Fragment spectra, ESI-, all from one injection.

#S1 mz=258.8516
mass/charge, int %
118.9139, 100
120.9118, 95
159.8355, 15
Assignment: Likely inorganic or metal-containing ion. Confidence 0.80. Elutes at 1.5 min.

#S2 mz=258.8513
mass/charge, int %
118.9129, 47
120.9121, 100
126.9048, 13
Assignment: Likely inorganic or metal-containing ion. Confidence 0.80. Elutes at 1.5 min.

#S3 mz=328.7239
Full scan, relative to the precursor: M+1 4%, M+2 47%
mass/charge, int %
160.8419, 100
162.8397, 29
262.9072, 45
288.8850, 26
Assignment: Likely inorganic or metal-containing ion. A better scan would help confirm this. Confidence 0.78. Elutes at 4.9 min.

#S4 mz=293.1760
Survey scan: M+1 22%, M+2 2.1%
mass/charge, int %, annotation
126.9046, 8, 
188.9396, 6, 
192.1153, 6, 
193.1236, 4, 
218.0964, 4, 
220.1471, 59, C14H20O2-•
221.1546, 100, C14H21O2- (C3H4O2 lost)
222.1591, 17, 
236.1053, 45, C13H16O4-•
237.1096, 7, 
Assignment: [M-H]- of C17H26O4; a weak lead is CC(C)(C)C1=CC(O)(CCC(=O)O)C=C(C(C)(C)C)C1=O or something close to it. Confidence 0.51. Elutes at 5.5 min.
Ranked candidates for C17H26O4 [M-H]-: CC(C)(C)C1=CC(O)(CCC(=O)O)C=C(C(C)(C)C)C1=O (0.43) | 2-(3,5-ditert-butyl-4-hydroxyphenoxy)propanoic acid, CC(Oc1cc(C(C)(C)C)c(O)c(C(C)(C)C)c1)C(=O)O (0.10) | something else (0.47)

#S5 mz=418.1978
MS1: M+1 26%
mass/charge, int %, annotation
163.0878, 75, C9H11N2O-
190.0993, 100, C10H12N3O-
199.0962, 19, 
201.1090, 26, 
201.1167, 25, C13H15NO-•
264.0881, 25, 
310.1285, 32, 
418.1983, 54, precursor
Assignment: C22H24N7O2-; most likely C22H25N7O2 as [M-H]-. No structure assigned. Confidence 0.73. Elutes at 5.5 min.

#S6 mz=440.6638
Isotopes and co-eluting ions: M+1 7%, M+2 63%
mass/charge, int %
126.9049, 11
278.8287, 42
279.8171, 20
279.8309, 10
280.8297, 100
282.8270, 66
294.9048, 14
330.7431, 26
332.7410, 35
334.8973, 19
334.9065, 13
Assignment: Likely inorganic or metal-containing ion. Confidence 0.80. Elutes at 6.4 min.

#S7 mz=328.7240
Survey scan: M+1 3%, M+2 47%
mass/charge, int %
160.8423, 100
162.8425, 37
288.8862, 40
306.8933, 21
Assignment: Likely inorganic or metal-containing ion. A better scan would help confirm this. Confidence 0.78. Elutes at 4.9 min.

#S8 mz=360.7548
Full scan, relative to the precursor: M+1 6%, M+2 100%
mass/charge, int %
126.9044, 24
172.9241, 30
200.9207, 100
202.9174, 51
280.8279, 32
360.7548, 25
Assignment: Likely inorganic or metal-containing ion. Confidence 0.80. Elutes at 6.0 min.

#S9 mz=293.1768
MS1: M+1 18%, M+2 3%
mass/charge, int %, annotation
126.9052, 3, 
164.0839, 3, 
177.0575, 3, 
188.9386, 5, 
192.1131, 4, 
220.1462, 50, C14H20O2-•
221.1543, 100, C14H21O2- (C3H4O2 lost)
222.1593, 14, 
233.0828, 3, 
236.1054, 53, C13H16O4-•
237.1072, 6, 
Assignment: [M-H]- of C17H26O4; a weak lead is CC(C)(C)C1=CC(O)(CCC(=O)O)C=C(C(C)(C)C)C1=O or something close to it. Confidence 0.51. Elutes at 5.5 min.
Ranked candidates for C17H26O4 [M-H]-: CC(C)(C)C1=CC(O)(CCC(=O)O)C=C(C(C)(C)C)C1=O (0.44) | 2-(3,5-ditert-butyl-4-hydroxyphenoxy)propanoic acid, CC(Oc1cc(C(C)(C)C)c(O)c(C(C)(C)C)c1)C(=O)O (0.10) | something else (0.46)

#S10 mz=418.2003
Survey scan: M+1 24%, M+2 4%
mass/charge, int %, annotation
126.9047, 29, 
163.0882, 42, C9H11N2O-
190.0977, 95, 
310.8767, 22, 
418.2023, 100, precursor
Assignment: Ion formula probably C22H24N7O2-. Confidence 0.54. Elutes at 5.4 min.
Ranked candidates for C22H25N7O2 [M-H]-: Cn1cc(-c2[nH]c3cc(NC(=O)C(N)C4CCCCC4)cc4c3c2C=NNC4=O)cn1 (0.33) | something else (0.67)

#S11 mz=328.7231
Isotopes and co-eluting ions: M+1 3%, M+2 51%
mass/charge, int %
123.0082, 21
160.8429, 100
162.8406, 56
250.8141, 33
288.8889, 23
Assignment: Likely inorganic or metal-containing ion. Confidence 0.80. Elutes at 4.8 min.

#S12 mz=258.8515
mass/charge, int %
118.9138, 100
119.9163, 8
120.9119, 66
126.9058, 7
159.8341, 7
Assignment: Likely inorganic or metal-containing ion. Confidence 0.80. Elutes at 1.5 min.

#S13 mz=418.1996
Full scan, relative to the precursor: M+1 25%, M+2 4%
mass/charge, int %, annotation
118.0416, 12, C6H4N3-
126.9047, 16, 
148.0653, 21, C8H8N2O-•
163.0880, 61, C9H11N2O-
188.0837, 18, C10H10N3O-
190.0991, 100, C10H12N3O-
191.1026, 21, 
199.1020, 18, 
310.1291, 17, 
418.2010, 66, precursor
Assignment: Ion formula probably C22H24N7O2-. A better scan would help confirm this. Confidence 0.83. Elutes at 5.4 min.
Ranked candidates for C22H25N7O2 [M-H]-: Cn1cc(-c2[nH]c3cc(NC(=O)C(N)C4CCCCC4)cc4c3c2C=NNC4=O)cn1 (0.24) | Cc1n[nH]c(C)c1Cc1c(C(=O)N2CCC(c3ccnc4ccnn34)CC2)noc1C (0.03) | something else (0.73)

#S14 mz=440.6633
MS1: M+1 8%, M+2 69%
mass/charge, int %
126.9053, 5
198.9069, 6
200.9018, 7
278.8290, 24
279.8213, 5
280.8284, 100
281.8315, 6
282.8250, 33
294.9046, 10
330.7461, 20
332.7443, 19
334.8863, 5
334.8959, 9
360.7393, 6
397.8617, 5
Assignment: Likely inorganic or metal-containing ion. Confidence 0.80. Elutes at 6.4 min.

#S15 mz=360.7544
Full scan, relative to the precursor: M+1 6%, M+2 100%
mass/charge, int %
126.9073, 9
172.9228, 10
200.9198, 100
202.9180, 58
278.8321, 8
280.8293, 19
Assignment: Likely inorganic or metal-containing ion. Confidence 0.80. Elutes at 6.1 min.

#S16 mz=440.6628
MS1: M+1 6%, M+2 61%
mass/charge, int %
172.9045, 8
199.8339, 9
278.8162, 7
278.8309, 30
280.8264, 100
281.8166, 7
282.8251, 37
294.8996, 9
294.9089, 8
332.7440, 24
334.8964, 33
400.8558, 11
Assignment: Likely inorganic or metal-containing ion. Confidence 0.80. Elutes at 6.4 min.

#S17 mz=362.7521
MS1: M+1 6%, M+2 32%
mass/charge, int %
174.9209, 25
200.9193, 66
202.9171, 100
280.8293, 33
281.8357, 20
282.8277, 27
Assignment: Likely inorganic or metal-containing ion. Confidence 0.80. Elutes at 6.0 min.

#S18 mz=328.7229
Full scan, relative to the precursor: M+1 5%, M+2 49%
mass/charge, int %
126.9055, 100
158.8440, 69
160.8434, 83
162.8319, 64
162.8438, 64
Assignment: Likely inorganic or metal-containing ion. A better scan would help confirm this. Confidence 0.78. Elutes at 4.8 min.

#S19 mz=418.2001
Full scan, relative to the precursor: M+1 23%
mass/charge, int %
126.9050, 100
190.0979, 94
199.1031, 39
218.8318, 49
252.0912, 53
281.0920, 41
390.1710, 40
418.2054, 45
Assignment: Composition C22H24N7O2-; not identified further. A better scan would help confirm this. Elutes at 5.3 min.

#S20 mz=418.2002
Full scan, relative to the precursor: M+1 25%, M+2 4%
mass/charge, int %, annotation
126.9045, 54, 
148.0632, 17, C6H6N5-
163.0891, 51, 
190.0997, 63, 
310.1315, 32, C16H16N5O2-
418.1994, 100, precursor
Assignment: Ion formula probably C22H24N7O2-. Confidence 0.54. Elutes at 5.4 min.
Ranked candidates for C22H25N7O2 [M-H]-: Cn1cc(-c2[nH]c3cc(NC(=O)C(N)C4CCCCC4)cc4c3c2C=NNC4=O)cn1 (0.36) | something else (0.64)

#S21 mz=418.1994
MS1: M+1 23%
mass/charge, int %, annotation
163.0879, 59, C9H11N2O-
188.0804, 24, 
190.0993, 74, C10H12N3O-
191.0998, 11, 
199.1004, 12, C13H13NO-•
310.1312, 13, C16H16N5O2-
418.2004, 100, precursor
Assignment: C22H24N7O2-; most likely C22H25N7O2 as [M-H]-. No structure assigned. Confidence 0.74. Elutes at 5.4 min.

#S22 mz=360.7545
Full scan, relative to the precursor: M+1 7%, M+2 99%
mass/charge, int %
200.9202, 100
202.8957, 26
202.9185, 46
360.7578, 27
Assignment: Likely inorganic or metal-containing ion. A better scan would help confirm this. Confidence 0.78. Elutes at 6.0 min.

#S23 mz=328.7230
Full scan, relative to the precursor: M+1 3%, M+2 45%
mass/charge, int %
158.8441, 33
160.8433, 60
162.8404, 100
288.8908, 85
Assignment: Likely inorganic or metal-containing ion. A better scan would help confirm this. Confidence 0.78. Elutes at 4.9 min.

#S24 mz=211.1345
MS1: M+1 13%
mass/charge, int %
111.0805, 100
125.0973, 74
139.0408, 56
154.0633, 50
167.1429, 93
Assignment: C12H19O3-; most likely C12H20O3 as [M-H]-. No structure assigned. Elutes at 6.8 min.

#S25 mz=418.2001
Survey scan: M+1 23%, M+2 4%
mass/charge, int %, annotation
126.9053, 44, 
163.0877, 35, C9H11N2O-
190.1000, 81, C12H14O2-•
201.1136, 26, 
294.9036, 48, 
310.1312, 31, C16H16N5O2-
418.1996, 100, precursor
Assignment: C22H24N7O2-; most likely C22H25N7O2 as [M-H]-. No structure assigned. Confidence 0.79. Elutes at 5.3 min.

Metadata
Organism or sample type: Asparagopsis taxiformis
Mass spectrometer: Bruker timsTOF
Study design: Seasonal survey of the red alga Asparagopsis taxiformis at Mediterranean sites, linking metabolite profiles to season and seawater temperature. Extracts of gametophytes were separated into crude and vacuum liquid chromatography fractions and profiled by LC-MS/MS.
Run details: sampling year: 2022; material: gametophyte thalli; time: Summer; month: 8
Dataset: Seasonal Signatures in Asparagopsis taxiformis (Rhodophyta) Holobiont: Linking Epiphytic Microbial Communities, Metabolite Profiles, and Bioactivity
